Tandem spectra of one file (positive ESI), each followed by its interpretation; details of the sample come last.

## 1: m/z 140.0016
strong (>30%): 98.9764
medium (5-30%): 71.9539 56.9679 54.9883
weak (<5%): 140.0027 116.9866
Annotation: Likely inorganic or metal-containing ion. (p = 0.80). Eluted at 1087 s.

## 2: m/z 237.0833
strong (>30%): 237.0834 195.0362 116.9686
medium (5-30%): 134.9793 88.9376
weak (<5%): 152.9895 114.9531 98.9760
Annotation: Likely calcium adduct ion: CaC8H21O3S+. (p = 0.93). Eluted at 569 s.

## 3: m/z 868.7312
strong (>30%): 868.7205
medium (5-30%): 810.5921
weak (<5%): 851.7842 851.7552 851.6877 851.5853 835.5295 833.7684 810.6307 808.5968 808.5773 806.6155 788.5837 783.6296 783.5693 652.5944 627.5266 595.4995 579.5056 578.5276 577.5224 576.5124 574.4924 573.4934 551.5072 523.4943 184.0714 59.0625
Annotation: Best ion formula, uncertain: C55H98NO6+. Eluted at 573 s.

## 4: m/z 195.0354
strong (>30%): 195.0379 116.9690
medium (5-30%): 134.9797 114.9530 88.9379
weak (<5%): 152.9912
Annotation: Likely inorganic or metal-containing ion. (p = 0.80). Eluted at 483 s.

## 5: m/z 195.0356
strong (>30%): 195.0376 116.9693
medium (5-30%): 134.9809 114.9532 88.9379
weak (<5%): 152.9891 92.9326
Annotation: Likely inorganic or metal-containing ion. (p = 0.80). Eluted at 470 s.

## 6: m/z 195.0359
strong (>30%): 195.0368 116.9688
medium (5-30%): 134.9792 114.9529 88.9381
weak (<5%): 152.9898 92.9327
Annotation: Likely inorganic or metal-containing ion. (p = 0.80). Eluted at 679 s.

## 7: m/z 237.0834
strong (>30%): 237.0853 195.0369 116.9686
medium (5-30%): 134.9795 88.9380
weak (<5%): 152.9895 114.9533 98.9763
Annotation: Likely calcium adduct ion: CaC8H21O3S+. (p = 0.93). Eluted at 590 s.

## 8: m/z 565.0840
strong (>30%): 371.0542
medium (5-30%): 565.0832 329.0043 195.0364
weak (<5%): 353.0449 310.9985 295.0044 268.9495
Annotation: Ranked ion formulas (unconfirmed): C16H27N2O16P2+, score 0.14. Eluted at 656 s.

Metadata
Sample origin: Homo sapiens
Method: positive mode QTOF
Clinical group: healthy control
Material: fasted plasma
Project: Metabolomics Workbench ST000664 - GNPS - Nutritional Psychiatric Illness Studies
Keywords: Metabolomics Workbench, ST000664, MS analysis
